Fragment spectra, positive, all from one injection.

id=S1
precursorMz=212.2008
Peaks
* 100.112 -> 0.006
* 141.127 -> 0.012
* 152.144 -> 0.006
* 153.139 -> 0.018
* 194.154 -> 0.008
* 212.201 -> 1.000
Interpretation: Likely formula C13H25NO ([M+H]+, ion C13H26NO+). tR 33.7 min.

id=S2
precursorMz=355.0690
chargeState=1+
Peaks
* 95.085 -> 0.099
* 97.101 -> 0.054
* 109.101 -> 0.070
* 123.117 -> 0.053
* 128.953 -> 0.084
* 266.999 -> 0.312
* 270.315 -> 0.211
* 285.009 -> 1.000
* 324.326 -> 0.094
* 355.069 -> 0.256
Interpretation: Reads as siloxane background ion. This scan alone may not settle the call. Estimated probability 0.93. tR 33.8 min.

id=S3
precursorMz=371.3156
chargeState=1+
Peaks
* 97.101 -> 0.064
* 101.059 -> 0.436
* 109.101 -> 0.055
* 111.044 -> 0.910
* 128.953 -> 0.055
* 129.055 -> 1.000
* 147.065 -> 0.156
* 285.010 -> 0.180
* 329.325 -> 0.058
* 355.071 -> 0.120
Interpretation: [M+H]+ of C22H42O4, probably Di(2-ethylhexyl) adipate, CCCCC(CC)COC(=O)CCCCC(=O)OCC(CC)CCCC. Estimated probability 0.74. tR 34.2 min.
Fragment ions: 97.101 = C7H13+; 101.059 = C5H9O2+; 109.101 = C8H13+; 111.044 = C6H7O2+; 129.055 = C6H9O3+; 147.065 = C6H11O4+
Chance of each structure for C22H42O4 [M+H]+: Di(2-ethylhexyl) adipate, CCCCC(CC)COC(=O)CCCCC(=O)OCC(CC)CCCC: 74%; Dioctyl adipate, CCCCCCCCOC(=O)CCCCC(=O)OCCCCCCCC: 7%; something else: 19%

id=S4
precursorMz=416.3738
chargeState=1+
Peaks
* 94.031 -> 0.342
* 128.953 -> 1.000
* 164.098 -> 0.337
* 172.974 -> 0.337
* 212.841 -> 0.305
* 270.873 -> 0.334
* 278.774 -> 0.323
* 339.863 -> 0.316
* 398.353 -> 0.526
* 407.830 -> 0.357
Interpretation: Tentative composition C24H50NO4+. This scan alone may not settle the call. tR 34.4 min.

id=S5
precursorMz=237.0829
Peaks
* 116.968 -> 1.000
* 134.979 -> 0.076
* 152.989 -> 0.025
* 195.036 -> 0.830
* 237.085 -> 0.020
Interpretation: Reads as calcium adduct ion (CaC8H21O3S+). Estimated probability 0.93. tR 34.6 min.

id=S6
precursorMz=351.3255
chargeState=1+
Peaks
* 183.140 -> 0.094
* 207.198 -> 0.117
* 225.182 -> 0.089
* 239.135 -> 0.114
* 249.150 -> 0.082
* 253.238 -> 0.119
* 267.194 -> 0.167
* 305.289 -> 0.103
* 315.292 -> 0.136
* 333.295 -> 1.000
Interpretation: Composition C23H43O2+; not identified further. This scan alone may not settle the call. Some main peaks are unassigned, so the spectrum may be mixed. tR 34.8 min.

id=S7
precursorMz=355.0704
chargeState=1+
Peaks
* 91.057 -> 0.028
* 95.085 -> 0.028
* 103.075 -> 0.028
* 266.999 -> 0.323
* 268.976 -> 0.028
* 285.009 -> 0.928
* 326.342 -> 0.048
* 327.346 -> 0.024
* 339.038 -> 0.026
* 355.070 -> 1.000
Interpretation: Reads as siloxane background ion. Estimated probability 0.95. tR 35.0 min.

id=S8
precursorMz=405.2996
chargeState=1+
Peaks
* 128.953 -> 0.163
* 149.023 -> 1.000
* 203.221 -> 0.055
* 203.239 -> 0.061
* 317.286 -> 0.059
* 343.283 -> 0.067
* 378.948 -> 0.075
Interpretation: Tentative composition C25H41O4+. Estimated probability 0.52. tR 35.6 min.
Fragment ions: 149.023 = C8H5O3+

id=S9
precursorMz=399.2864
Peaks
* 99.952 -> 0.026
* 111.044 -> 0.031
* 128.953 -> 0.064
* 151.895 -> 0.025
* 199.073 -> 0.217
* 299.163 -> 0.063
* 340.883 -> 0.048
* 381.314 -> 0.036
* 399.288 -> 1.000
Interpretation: Low-mass fragments fit 111.044 C6H7O2+. Candidate ion formulas, none certain: C24H40NaO3+ 0.10. tR 35.9 min.

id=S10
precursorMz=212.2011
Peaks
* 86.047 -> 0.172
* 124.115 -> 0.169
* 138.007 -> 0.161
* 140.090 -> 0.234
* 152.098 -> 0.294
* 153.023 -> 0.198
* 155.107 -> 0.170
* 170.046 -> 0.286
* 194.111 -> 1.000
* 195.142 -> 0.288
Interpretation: Tentative composition C13H26NO+. Some main peaks are unassigned, so the spectrum may be mixed. tR 36.1 min.

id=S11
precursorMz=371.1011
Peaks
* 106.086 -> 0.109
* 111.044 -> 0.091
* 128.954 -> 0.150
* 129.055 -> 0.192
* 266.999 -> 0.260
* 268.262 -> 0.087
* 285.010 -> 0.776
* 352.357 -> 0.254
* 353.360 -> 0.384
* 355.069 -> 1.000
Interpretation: Reads as siloxane background ion. Estimated probability 0.95. tR 36.4 min.

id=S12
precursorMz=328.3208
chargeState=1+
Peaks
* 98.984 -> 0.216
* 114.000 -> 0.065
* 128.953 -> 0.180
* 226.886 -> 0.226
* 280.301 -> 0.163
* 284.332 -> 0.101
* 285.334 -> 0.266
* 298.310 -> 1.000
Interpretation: Tentative composition C20H42NO2+. Estimated probability 0.75. tR 36.5 min.
Fragment ions: 280.301 = C19H38N+ loss of CH4O2; 284.332 = C19H42N+ loss of CO2; 298.310 = C19H40NO+ loss of CH2O

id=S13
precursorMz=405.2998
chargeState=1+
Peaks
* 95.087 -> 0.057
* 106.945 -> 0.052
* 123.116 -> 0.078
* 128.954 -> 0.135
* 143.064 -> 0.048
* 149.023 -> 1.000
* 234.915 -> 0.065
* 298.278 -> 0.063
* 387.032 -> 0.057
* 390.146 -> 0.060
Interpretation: Low-mass fragments fit 123.116 C9H15+. Candidate ion formulas, none certain: C25H41O4+ 0.28. tR 36.6 min.

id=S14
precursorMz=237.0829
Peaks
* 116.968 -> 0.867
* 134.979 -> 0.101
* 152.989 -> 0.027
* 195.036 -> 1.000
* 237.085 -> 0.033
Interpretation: Reads as calcium adduct ion (CaC8H21O3S+). Estimated probability 0.93. tR 36.7 min.

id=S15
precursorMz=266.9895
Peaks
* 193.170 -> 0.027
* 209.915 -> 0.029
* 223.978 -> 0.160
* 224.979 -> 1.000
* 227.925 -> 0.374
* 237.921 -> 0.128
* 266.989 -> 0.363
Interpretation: Reads as inorganic or metal-containing ion. Estimated probability 0.80. tR 37.0 min.

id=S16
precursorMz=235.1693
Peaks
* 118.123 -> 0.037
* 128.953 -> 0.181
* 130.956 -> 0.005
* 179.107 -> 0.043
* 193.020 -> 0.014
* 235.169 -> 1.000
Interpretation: Precursor loses C4H8 to 179.107. tR 37.5 min.

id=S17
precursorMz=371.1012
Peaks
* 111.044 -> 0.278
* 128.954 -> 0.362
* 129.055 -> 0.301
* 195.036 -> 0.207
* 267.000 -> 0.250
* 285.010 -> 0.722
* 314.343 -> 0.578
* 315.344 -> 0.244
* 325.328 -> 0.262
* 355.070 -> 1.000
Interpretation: Low-mass fragments fit 129.055 C6H9O3+, 111.044 C6H7O2+. tR 37.6 min.

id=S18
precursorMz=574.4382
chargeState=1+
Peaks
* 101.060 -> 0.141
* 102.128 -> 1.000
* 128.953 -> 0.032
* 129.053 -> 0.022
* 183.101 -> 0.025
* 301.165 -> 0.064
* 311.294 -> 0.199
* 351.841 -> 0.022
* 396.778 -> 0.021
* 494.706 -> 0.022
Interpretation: Low-mass fragments fit 102.128 C6H16N+, 101.060 C5H9O2+. tR 38.1 min.

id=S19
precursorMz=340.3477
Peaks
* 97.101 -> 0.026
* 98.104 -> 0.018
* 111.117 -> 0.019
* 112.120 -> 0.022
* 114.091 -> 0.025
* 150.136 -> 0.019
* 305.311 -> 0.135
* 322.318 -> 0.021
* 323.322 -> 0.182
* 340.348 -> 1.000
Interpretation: Precursor loses NH3 to 323.322, H2O + NH3 to 305.311. Low-mass fragments fit 114.091 C6H12NO+, 111.117 C8H15+, 97.101 C7H13+. tR 39.1 min.

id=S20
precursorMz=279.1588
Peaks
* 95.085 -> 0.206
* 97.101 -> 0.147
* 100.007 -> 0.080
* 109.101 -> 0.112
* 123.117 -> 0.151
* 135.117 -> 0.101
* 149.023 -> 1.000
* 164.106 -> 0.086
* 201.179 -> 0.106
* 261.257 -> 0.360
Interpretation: Likely formula C16H22O4 ([M+H]+, ion C16H23O4+). Estimated probability 0.91. tR 39.2 min.
Fragment ions: 95.085 = C7H11+; 97.101 = C7H13+; 109.101 = C8H13+; 123.117 = C9H15+; 135.117 = C10H15+; 149.023 = C8H5O3+
Chance of each structure for C16H22O4 [M+H]+: Dibutyl phthalate, CCCCOC(=O)c1ccccc1C(=O)OCCCC: 30%; Diisobutyl phthalate, CC(C)COC(=O)c1ccccc1C(=O)OCC(C)C: 7%; MEHP, CCCCC(CC)COC(=O)c1ccccc1C(=O)O: 5%; something else: 58%

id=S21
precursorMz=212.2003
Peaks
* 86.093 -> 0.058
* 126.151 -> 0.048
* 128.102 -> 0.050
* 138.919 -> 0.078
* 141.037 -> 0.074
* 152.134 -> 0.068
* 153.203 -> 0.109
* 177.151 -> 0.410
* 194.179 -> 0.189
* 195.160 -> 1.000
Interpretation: Composition C13H26NO+; not identified further. This scan alone may not settle the call. tR 39.2 min.

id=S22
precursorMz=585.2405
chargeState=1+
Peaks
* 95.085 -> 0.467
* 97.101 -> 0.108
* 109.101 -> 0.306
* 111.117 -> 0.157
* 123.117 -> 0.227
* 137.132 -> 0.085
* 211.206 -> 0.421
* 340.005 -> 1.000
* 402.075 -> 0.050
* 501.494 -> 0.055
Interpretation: Low-mass fragments fit 137.132 C10H17+, 123.117 C9H15+, 111.117 C8H15+, 109.101 C8H13+, 97.101 C7H13+, 95.085 C7H11+. tR 40.3 min.

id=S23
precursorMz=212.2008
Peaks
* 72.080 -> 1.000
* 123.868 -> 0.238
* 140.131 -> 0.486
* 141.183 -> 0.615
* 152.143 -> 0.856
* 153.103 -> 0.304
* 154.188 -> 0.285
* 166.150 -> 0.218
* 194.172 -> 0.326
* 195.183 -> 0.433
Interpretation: Tentative composition C13H26NO+. Some main peaks are unassigned, so the spectrum may be mixed. tR 40.9 min.

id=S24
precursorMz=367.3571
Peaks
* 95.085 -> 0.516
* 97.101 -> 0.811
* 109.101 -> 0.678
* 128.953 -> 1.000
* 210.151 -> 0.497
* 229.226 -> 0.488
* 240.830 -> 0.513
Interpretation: Tentative composition C24H47O2+. tR 41.2 min.

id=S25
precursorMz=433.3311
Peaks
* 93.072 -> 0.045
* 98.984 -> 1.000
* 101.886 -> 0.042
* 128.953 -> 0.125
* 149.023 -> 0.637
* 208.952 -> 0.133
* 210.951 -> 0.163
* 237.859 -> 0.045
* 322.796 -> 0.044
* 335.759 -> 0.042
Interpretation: Tentative composition C27H45O4+. This scan alone may not settle the call. Some main peaks are unassigned, so the spectrum may be mixed. tR 41.3 min.

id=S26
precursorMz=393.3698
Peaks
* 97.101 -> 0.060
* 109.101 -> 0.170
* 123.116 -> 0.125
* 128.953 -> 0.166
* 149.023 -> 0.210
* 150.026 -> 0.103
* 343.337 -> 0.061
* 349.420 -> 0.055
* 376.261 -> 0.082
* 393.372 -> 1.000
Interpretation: Low-mass fragments fit 123.116 C9H15+, 109.101 C8H13+, 97.101 C7H13+. tR 41.4 min.

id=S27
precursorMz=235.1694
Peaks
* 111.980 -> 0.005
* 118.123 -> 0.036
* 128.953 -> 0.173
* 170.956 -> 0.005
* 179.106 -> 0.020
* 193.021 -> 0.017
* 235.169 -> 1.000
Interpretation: Precursor loses C4H8 to 179.106. tR 41.5 min.

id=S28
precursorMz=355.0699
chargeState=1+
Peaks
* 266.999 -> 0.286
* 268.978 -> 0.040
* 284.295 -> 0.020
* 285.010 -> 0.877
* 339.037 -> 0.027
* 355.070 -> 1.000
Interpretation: Reads as siloxane background ion. Estimated probability 0.95. tR 41.5 min.

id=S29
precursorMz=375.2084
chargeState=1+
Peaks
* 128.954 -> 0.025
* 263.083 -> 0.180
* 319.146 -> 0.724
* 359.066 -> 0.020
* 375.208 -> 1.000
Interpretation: Precursor loses C4H8 to 319.146. Candidate ion formulas, none certain: C23H32ClO2+ 0.27; C27H28Na+ 0.09. tR 41.7 min.

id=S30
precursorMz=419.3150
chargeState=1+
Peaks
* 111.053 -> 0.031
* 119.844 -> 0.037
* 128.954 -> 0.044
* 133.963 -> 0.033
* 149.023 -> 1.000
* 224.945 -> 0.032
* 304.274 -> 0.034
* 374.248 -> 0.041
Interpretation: Likely formula C26H42O4 ([M+H]+, ion C26H43O4+). Likely class: Benzene and substituted derivatives. Estimated probability 0.72. tR 41.8 min.
Fragment ions: 149.023 = C8H5O3+
Chance of each structure for C26H42O4 [M+H]+: Diisononyl phthalate, CC(C)CCCCCCOC(=O)c1ccccc1C(=O)OCCCCCCC(C)C: 20%; Octyl decyl phthalate, CCCCCCCCCCOC(=O)c1ccccc1C(=O)OCCCCCCCC: 5%; 2-O-(5-methylhexyl) 1-O-undecyl benzene-1,2-dicarboxylate, CCCCCCCCCCCOC(=O)c1ccccc1C(=O)OCCCCC(C)C: 4%; 2-O-butan-2-yl 1-O-tetradecyl benzene-1,2-dicarboxylate, CCCCCCCCCCCCCCOC(=O)c1ccccc1C(=O)OC(C)CC: 3%; Dinonyl phthalate, CCCCCCCCCOC(=O)c1ccccc1C(=O)OCCCCCCCCC: 3%; something else: 65%

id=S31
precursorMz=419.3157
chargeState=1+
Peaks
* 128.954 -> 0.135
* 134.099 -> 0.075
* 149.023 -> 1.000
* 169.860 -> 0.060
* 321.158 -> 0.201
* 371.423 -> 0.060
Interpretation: Likely formula C26H42O4 ([M+H]+, ion C26H43O4+). Estimated probability 0.86. tR 43.0 min.
Fragment ions: 149.023 = C8H5O3+
Chance of each structure for C26H42O4 [M+H]+: Diisononyl phthalate, CC(C)CCCCCCOC(=O)c1ccccc1C(=O)OCCCCCCC(C)C: 27%; Octyl decyl phthalate, CCCCCCCCCCOC(=O)c1ccccc1C(=O)OCCCCCCCC: 7%; 2-(16-methylheptadecoxycarbonyl)benzoic acid, CC(C)CCCCCCCCCCCCCCCOC(=O)c1ccccc1C(=O)O: 5%; Dinonyl phthalate, CCCCCCCCCOC(=O)c1ccccc1C(=O)OCCCCCCCCC: 5%; 2-octadecoxycarbonylbenzoic acid, CCCCCCCCCCCCCCCCCCOC(=O)c1ccccc1C(=O)O: 5%; something else: 51%

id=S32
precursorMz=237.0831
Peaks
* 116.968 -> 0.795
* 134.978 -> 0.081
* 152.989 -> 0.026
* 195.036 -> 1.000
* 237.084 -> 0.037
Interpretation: Reads as calcium adduct ion (CaC8H21O3S+). Estimated probability 0.93. tR 43.2 min.

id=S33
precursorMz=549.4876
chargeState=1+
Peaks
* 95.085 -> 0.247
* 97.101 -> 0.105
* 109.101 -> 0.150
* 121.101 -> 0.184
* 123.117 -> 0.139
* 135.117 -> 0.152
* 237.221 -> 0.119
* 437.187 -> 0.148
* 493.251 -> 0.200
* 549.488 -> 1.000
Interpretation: Likely formula C35H66O5 ([M+H-H2O]+, ion C35H65O4+). Estimated probability 0.88. tR 43.7 min.
Fragment ions: 95.085 = C7H11+; 97.101 = C7H13+; 109.101 = C8H13+; 121.101 = C9H13+; 123.117 = C9H15+; 135.117 = C10H15+; 237.221 = C16H29O+; 549.488 = C35H65O4+ (precursor)

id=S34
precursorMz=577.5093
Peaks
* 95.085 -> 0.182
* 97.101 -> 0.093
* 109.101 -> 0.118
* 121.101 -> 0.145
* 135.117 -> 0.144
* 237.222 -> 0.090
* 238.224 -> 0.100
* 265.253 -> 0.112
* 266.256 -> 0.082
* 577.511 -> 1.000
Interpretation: Low-mass fragments fit 135.117 C10H15+, 121.101 C9H13+, 109.101 C8H13+, 97.101 C7H13+, 95.085 C7H11+. Candidate ion formulas, none certain: C39H65N2O+ 0.12. tR 44.3 min.

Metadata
Organism or sample type: Homo sapiens
Instrument: LTQ Orbitrap Velos
Treatment: mock infection (no virus)
Time: 48 h
Material: primary lung fibroblasts
Method: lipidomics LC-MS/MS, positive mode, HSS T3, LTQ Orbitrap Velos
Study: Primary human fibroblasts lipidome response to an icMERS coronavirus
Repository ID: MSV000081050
